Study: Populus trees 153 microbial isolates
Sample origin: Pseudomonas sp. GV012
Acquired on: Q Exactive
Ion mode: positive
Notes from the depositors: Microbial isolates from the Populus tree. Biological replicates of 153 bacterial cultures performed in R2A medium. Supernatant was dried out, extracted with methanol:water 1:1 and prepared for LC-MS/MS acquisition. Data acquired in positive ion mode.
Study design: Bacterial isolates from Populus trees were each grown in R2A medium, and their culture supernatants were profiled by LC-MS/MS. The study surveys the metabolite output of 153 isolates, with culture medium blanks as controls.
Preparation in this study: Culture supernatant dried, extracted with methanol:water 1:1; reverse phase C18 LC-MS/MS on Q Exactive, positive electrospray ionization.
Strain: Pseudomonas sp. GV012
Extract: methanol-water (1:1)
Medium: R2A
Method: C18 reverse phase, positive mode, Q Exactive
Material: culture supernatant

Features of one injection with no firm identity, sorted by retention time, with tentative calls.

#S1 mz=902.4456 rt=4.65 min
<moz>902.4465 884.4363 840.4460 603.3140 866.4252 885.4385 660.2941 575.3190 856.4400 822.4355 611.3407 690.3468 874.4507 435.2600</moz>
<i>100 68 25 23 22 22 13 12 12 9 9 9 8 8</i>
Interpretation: Precursor loses H2O to 884.4363, CO to 874.4507, 2 H2O to 866.4252, CH2O2 to 856.4400.

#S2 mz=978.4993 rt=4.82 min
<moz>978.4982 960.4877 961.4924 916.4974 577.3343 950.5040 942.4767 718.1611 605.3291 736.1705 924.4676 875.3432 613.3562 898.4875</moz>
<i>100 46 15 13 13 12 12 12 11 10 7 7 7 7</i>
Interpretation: Precursor loses H2O to 960.4877, CO to 950.5040, 2 H2O to 942.4767, 3 H2O to 924.4676.

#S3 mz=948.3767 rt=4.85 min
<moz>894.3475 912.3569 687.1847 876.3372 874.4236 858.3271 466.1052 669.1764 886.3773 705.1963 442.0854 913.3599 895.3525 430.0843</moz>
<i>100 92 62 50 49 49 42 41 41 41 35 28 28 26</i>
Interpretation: Precursor loses 2 H2O to 912.3569, 3 H2O to 894.3475.
